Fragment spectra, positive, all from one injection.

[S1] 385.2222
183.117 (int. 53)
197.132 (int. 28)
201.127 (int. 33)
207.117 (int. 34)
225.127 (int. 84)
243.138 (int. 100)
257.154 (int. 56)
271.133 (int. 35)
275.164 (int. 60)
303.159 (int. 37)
Likely calcium adduct ion: CaC14H37N2O7+. (p = 0.69). RT = 558 s

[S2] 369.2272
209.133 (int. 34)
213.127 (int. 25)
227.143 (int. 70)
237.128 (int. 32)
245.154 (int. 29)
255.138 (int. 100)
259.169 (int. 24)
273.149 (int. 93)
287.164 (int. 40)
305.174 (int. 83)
C20H33O6+; most likely C20H32O6 as [M+H]+. No structure assigned. (p = 0.80). RT = 562 s.
Assigned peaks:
  237.128: C17H17O+
  255.138: C17H19O2+
  259.169: C17H23O2+
  273.149: C17H21O3+ (loss of C3H12O3)
  287.164: C18H23O3+ (loss of C2H10O3)
  305.174: C18H25O4+ (loss of C2H8O2)

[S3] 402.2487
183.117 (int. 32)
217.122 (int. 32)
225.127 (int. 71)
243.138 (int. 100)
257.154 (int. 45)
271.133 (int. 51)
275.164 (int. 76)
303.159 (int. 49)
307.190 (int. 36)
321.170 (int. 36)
C20H36NO7+; most likely C20H32O7 as [M+NH4]+. No structure assigned. (p = 0.93). RT = 563 s.
Assigned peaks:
  183.117: C14H15+
  217.122: C14H17O2+
  257.154: C17H21O2+
  271.133: C17H19O3+
  275.164: C17H23O3+
  303.159: C18H23O4+ (loss of C2H13NO3)
  307.190: C18H27O4+ (loss of C2H9NO3)
  321.170: C18H25O5+ (loss of C2H11NO2)

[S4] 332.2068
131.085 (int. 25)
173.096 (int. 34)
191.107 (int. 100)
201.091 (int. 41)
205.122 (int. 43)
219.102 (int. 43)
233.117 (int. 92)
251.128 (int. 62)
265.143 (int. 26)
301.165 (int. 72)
C16H30NO6+; most likely C16H26O6 as [M+NH4]+. No structure assigned. (p = 0.99). RT = 565 s.
Assigned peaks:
  131.085: C10H11+
  173.096: C12H13O+
  201.091: C13H13O2+
  205.122: C13H17O2+
  219.102: C13H15O3+
  233.117: C14H17O3+ (loss of C2H13NO3)
  251.128: C14H19O4+ (loss of C2H11NO2)
  265.143: C15H21O4+ (loss of CH9NO2)
  301.165: C15H25O6+ (loss of CH5N)

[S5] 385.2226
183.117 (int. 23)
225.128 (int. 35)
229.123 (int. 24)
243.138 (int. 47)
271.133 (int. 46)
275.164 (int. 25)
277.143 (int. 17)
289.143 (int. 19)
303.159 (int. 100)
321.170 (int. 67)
Likely calcium adduct ion: CaC14H37N2O7+. (p = 0.69). RT = 570 s

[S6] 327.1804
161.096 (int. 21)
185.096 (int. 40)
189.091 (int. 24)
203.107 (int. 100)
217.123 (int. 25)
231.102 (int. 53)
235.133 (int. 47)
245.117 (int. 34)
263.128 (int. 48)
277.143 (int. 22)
C17H27O6+; most likely C17H26O6 as [M+H]+. No structure assigned. (p = 0.97). RT = 581 s.
Assigned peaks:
  161.096: C11H13O+
  217.123: C14H17O2+
  231.102: C14H15O3+ (loss of C3H12O3)
  235.133: C14H19O3+ (loss of C3H8O3)
  245.117: C15H17O3+ (loss of C2H10O3)
  263.128: C15H19O4+ (loss of C2H8O2)
  277.143: C16H21O4+ (loss of CH6O2)

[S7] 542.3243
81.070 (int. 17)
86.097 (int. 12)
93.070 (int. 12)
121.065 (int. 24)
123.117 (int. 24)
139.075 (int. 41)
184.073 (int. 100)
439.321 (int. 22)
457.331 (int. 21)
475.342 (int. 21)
C28H49NO7P+; most likely C28H48NO7P as [M+H]+. No structure assigned. (p = 0.80). RT = 584 s.
Assigned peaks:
  81.070: C6H9+
  86.097: C5H12N+
  93.070: C7H9+
  121.065: C8H9O+
  123.117: C9H15+
  139.075: C8H11O2+
  184.073: C5H15NO4P+
  439.321: C25H46NO3P+•

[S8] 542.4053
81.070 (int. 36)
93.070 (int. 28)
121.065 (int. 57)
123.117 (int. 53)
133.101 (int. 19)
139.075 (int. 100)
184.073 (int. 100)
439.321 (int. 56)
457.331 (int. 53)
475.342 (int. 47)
Fragments with one fitting formula: 139.075 C8H11O2+, 133.101 C10H13+, 123.117 C9H15+, 121.065 C8H9O+, 93.070 C7H9+, 81.070 C6H9+. RT = 584 s

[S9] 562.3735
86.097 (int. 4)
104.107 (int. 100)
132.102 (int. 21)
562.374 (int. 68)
[M+H]+ of C32H51NO7; a weak lead is LDGCC 22:6, CCC=CCC=CCC=CCC=CCC=CCC=CCCC(=O)OCC(O)COC(OCC[N+](C)(C)C)C(=O)[O-] or something close to it. Class: Glycerolipids. (p = 0.67). RT = 611 s.
Structure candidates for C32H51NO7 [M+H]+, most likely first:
  LDGCC 22:6, CCC=CCC=CCC=CCC=CCC=CCC=CCCC(=O)OCC(O)COC(OCC[N+](C)(C)C)C(=O)[O-]: 0.67
  CCC=CCC=CCC=CCC=CCC=CCC=CCCC(=O)OC(CO)COC(OCC[N+](C)(C)C)C(=O)[O-] (in silico): 0.03
  other: 0.30
Assigned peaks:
  104.107: C5H14NO+
  132.102: C6H14NO2+
  562.374: C32H52NO7+ precursor

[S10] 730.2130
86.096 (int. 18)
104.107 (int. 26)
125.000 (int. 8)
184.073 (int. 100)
Fragments with one fitting formula: 104.107 C5H14NO+, 86.096 C5H12N+. Commonly read as 104.107 (choline), though other structures fit. RT = 612 s

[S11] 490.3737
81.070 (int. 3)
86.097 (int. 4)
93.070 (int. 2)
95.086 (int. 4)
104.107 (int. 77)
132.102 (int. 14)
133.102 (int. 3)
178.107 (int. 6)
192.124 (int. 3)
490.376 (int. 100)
Likely LDGCC 16:0, CCCCCCCCCCCCCCCC(=O)OCC(O)COC(OCC[N+](C)(C)C)C(=O)[O-] or a close isomer (C26H51NO7, [M+H]+). (p = 0.79). RT = 620 s.
Structure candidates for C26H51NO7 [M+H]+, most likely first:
  LDGCC 16:0, CCCCCCCCCCCCCCCC(=O)OCC(O)COC(OCC[N+](C)(C)C)C(=O)[O-]: 0.79
  other: 0.21
Assigned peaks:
  86.097: C5H12N+
  95.086: C7H11+
  104.107: C5H14NO+
  132.102: C6H14NO2+
  178.107: C7H16NO4+
  490.376: C26H52NO7+ precursor

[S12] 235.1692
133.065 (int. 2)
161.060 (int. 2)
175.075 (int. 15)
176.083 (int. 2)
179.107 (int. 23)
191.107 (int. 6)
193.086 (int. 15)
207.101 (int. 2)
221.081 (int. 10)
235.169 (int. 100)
Ion formula C15H23O2+; adduct and structure open. RT = 621 s

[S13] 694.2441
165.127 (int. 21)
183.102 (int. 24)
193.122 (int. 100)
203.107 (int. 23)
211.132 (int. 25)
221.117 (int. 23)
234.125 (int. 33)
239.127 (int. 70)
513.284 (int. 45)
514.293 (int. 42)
Fragments with one fitting formula: 165.127 C11H17O+. RT = 623 s

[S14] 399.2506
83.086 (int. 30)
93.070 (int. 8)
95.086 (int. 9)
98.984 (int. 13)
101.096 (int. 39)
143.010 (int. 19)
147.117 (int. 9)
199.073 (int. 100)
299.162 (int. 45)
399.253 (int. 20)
Likely Tri(butoxyethyl)phosphate, CCCCOCCOP(=O)(OCCOCCCC)OCCOCCCC (C18H39O7P, [M+H]+). (p = 0.89). RT = 632 s.
Structure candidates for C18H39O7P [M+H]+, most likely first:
  Tri(butoxyethyl)phosphate, CCCCOCCOP(=O)(OCCOCCCC)OCCOCCCC: 0.89
  other: 0.11
Assigned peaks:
  83.086: C6H11+
  93.070: C7H9+
  95.086: C7H11+
  98.984: H4O4P+
  101.096: C6H13O+ from *CCOCCCC
  143.010: C2H8O5P+
  147.117: C11H15+
  199.073: C6H16O5P+
  299.162: C12H28O6P+ from *OP(=O)(OCCOCCCC)OCCOCCCC
  399.253: C18H40O7P+ precursor

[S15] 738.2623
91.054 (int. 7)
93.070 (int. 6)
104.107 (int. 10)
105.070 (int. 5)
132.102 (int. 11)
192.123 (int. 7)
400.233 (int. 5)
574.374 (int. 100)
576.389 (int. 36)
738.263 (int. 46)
Fragments with one fitting formula: 132.102 C6H14NO2+, 105.070 C8H9+, 104.107 C5H14NO+, 93.070 C7H9+, 91.054 C7H7+. RT = 632 s

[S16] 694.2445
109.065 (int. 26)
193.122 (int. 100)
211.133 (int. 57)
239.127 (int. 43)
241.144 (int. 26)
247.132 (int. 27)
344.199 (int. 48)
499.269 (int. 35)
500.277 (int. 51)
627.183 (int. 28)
Fragments with one fitting formula: 109.065 C7H9O+. RT = 638 s

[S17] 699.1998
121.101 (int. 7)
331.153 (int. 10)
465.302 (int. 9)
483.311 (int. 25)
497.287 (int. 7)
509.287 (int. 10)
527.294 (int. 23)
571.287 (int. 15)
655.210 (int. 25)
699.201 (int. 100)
Mass differences fit CO2 to 655.210. Fragments with one fitting formula: 121.101 C9H13+. RT = 639 s

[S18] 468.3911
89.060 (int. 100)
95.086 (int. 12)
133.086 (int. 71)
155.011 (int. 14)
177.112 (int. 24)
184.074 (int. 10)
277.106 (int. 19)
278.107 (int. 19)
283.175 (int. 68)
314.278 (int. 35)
C24H54NO7+; most likely C24H50O7 as [M+NH4]+. No structure assigned. Class: Organooxygen compounds. (p = 0.90). RT = 639 s.
Structure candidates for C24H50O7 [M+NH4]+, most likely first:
  Hexaethylene glycol monododecyl ether, CCCCCCCCCCCCOCCOCCOCCOCCOCCOCCO: 0.46
  other: 0.54
Assigned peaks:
  95.086: C7H11+
  283.175: C12H27O7+

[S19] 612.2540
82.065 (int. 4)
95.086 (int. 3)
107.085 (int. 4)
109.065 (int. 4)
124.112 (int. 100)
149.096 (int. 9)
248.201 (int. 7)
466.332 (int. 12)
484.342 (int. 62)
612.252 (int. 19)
Fragments with one fitting formula: 149.096 C10H13O+, 124.112 C8H14N+. RT = 641 s

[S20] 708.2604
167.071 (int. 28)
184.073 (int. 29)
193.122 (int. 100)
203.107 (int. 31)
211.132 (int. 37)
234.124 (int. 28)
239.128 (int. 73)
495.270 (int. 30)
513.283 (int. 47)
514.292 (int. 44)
Formula candidates: C32H42N3O15+ (score 0.25, explains 100%). Fragments with one fitting formula: 167.071 C9H11O3+. RT = 645 s

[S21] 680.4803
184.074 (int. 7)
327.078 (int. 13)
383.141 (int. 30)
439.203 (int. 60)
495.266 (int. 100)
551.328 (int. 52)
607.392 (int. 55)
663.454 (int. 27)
[M+NH4]+ of C42H63O4P; best candidate, uncertain: Tris(2,4-di-tert-butylphenyl)phosphate, CC(C)(C)c1ccc(OP(=O)(Oc2ccc(C(C)(C)C)cc2C(C)(C)C)Oc2ccc(C(C)(C)C)cc2C(C)(C)C)c(C(C)(C)C)c1. Class: Organic phosphoric acids and derivatives. (p = 0.66). RT = 647 s.
Structure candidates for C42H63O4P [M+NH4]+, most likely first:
  Tris(2,4-di-tert-butylphenyl)phosphate, CC(C)(C)c1ccc(OP(=O)(Oc2ccc(C(C)(C)C)cc2C(C)(C)C)Oc2ccc(C(C)(C)C)cc2C(C)(C)C)c(C(C)(C)C)c1: 0.66
  other: 0.34
Assigned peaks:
  184.074: C5H15NO4P+
  327.078: C18H16O4P+
  383.141: C22H24O4P+
  439.203: C26H32O4P+
  495.266: C30H40O4P+
  551.328: C34H48O4P+
  607.392: C38H56O4P+ (loss of C4H11N)
  663.454: C42H64O4P+ (loss of NH3)

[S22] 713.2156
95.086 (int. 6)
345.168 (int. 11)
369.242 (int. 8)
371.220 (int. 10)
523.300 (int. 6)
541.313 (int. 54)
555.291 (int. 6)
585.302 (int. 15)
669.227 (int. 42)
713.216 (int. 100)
Mass differences fit CO2 to 669.227. Fragments with one fitting formula: 95.086 C7H11+. RT = 653 s

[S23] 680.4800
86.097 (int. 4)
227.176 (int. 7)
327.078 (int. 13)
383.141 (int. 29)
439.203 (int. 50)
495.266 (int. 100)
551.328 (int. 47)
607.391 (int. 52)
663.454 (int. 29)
Likely Tris(2,4-di-tert-butylphenyl)phosphate, CC(C)(C)c1ccc(OP(=O)(Oc2ccc(C(C)(C)C)cc2C(C)(C)C)Oc2ccc(C(C)(C)C)cc2C(C)(C)C)c(C(C)(C)C)c1 (C42H63O4P, [M+NH4]+). Class: Organic phosphoric acids and derivatives. (p = 0.82). RT = 659 s.
Structure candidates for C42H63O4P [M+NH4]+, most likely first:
  Tris(2,4-di-tert-butylphenyl)phosphate, CC(C)(C)c1ccc(OP(=O)(Oc2ccc(C(C)(C)C)cc2C(C)(C)C)Oc2ccc(C(C)(C)C)cc2C(C)(C)C)c(C(C)(C)C)c1: 0.82
  other: 0.18
Assigned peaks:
  327.078: C18H16O4P+
  383.141: C22H24O4P+
  439.203: C26H32O4P+
  495.266: C30H40O4P+
  551.328: C34H48O4P+
  607.391: C38H56O4P+ (loss of C4H11N)
  663.454: C42H64O4P+ (loss of NH3)

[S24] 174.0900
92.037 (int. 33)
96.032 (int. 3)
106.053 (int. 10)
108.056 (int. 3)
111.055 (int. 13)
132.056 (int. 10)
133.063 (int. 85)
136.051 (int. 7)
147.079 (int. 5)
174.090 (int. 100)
Fragments with one fitting formula: 132.056 C7H6N3+. RT = 663 s

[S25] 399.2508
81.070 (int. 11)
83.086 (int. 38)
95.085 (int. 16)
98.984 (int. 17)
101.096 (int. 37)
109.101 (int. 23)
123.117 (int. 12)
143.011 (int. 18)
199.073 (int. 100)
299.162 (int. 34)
Likely Tri(butoxyethyl)phosphate, CCCCOCCOP(=O)(OCCOCCCC)OCCOCCCC (C18H39O7P, [M+H]+). (p = 0.87). RT = 669 s.
Structure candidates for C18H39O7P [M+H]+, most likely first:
  Tri(butoxyethyl)phosphate, CCCCOCCOP(=O)(OCCOCCCC)OCCOCCCC: 0.87
  other: 0.13
Assigned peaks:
  81.070: C6H9+
  83.086: C6H11+
  95.085: C7H11+
  98.984: H4O4P+
  101.096: C6H13O+ from *CCOCCCC
  109.101: C8H13+
  123.117: C9H15+
  143.011: C2H8O5P+
  199.073: C6H16O5P+
  299.162: C12H28O6P+ from *OP(=O)(OCCOCCCC)OCCOCCCC

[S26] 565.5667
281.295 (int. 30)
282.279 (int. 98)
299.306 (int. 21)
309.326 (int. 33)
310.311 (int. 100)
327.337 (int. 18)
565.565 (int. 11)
Likely N-[2-(hexadecanoylamino)ethyl]octadecanamide, CCCCCCCCCCCCCCCCCC(=O)NCCNC(=O)CCCCCCCCCCCCCCC or a close isomer (C36H72N2O2, [M+H]+). Class: Fatty Acyls. (p = 0.73). RT = 669 s.
Structure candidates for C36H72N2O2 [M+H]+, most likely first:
  N-[2-(hexadecanoylamino)ethyl]octadecanamide, CCCCCCCCCCCCCCCCCC(=O)NCCNC(=O)CCCCCCCCCCCCCCC: 0.73
  other: 0.27
Assigned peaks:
  281.295: C18H37N2+
  282.279: C18H36NO+
  299.306: C18H39N2O+
  309.326: C20H41N2+
  310.311: C20H40NO+
  327.337: C20H43N2O+
  565.565: C36H73N2O2+ precursor

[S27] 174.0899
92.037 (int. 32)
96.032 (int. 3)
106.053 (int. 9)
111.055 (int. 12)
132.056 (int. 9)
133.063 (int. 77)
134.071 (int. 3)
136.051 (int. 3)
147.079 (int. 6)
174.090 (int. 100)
Fragments with one fitting formula: 132.056 C7H6N3+. RT = 670 s

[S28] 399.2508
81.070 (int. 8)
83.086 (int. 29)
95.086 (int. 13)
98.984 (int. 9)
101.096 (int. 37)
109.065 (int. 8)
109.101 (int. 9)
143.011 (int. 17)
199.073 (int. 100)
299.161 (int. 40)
Likely Tri(butoxyethyl)phosphate, CCCCOCCOP(=O)(OCCOCCCC)OCCOCCCC (C18H39O7P, [M+H]+). Class: Organic phosphoric acids and derivatives. (p = 0.87). RT = 675 s.
Structure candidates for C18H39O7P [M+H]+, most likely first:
  Tri(butoxyethyl)phosphate, CCCCOCCOP(=O)(OCCOCCCC)OCCOCCCC: 0.87
  other: 0.13
Assigned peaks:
  81.070: C6H9+
  83.086: C6H11+
  95.086: C7H11+
  98.984: H4O4P+
  101.096: C6H13O+ from *CCOCCCC
  109.065: C7H9O+
  109.101: C8H13+
  143.011: C2H8O5P+
  199.073: C6H16O5P+

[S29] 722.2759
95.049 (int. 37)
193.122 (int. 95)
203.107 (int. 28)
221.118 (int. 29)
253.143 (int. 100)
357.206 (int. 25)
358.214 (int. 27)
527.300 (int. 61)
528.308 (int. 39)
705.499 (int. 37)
Fragments with one fitting formula: 95.049 C6H7O+. RT = 676 s

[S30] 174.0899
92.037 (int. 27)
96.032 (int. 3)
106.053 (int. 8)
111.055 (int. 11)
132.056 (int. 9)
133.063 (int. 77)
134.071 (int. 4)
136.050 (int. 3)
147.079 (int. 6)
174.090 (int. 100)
Fragments with one fitting formula: 132.056 C7H6N3+. RT = 676 s

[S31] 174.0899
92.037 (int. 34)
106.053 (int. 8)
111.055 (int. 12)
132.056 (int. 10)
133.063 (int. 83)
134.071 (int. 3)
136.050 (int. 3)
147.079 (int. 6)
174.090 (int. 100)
Fragments with one fitting formula: 132.056 C7H6N3+. RT = 682 s

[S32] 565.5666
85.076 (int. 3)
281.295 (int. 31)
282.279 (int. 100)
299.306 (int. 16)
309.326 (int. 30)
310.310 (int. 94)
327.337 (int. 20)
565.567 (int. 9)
Likely N-[2-(hexadecanoylamino)ethyl]octadecanamide, CCCCCCCCCCCCCCCCCC(=O)NCCNC(=O)CCCCCCCCCCCCCCC or a close isomer (C36H72N2O2, [M+H]+). (p = 0.73). RT = 683 s.
Structure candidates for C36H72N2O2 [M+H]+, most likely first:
  N-[2-(hexadecanoylamino)ethyl]octadecanamide, CCCCCCCCCCCCCCCCCC(=O)NCCNC(=O)CCCCCCCCCCCCCCC: 0.73
  other: 0.27
Assigned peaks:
  281.295: C18H37N2+
  282.279: C18H36NO+
  299.306: C18H39N2O+
  309.326: C20H41N2+
  310.310: C20H40NO+
  327.337: C20H43N2O+
  565.567: C36H73N2O2+ precursor

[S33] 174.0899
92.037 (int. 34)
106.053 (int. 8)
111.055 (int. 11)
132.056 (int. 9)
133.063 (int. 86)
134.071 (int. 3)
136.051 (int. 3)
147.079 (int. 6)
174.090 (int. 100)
Fragments with one fitting formula: 132.056 C7H6N3+. RT = 688 s

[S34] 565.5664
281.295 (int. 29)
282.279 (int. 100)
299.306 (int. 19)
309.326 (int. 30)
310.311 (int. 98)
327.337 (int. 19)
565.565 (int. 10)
Likely N-[2-(hexadecanoylamino)ethyl]octadecanamide, CCCCCCCCCCCCCCCCCC(=O)NCCNC(=O)CCCCCCCCCCCCCCC or a close isomer (C36H72N2O2, [M+H]+). Class: Fatty Acyls. (p = 0.73). RT = 689 s.
Structure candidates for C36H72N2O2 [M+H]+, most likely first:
  N-[2-(hexadecanoylamino)ethyl]octadecanamide, CCCCCCCCCCCCCCCCCC(=O)NCCNC(=O)CCCCCCCCCCCCCCC: 0.73
  other: 0.27
Assigned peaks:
  281.295: C18H37N2+
  282.279: C18H36NO+
  299.306: C18H39N2O+
  309.326: C20H41N2+
  310.311: C20H40NO+
  327.337: C20H43N2O+
  565.565: C36H73N2O2+ precursor

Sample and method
Source given for the study: environmental samples
Acquired on: Q Exactive
Run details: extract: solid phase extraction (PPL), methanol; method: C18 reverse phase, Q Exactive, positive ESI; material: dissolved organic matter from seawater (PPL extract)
Project: Lab ETNP 2017 and 2018
Repository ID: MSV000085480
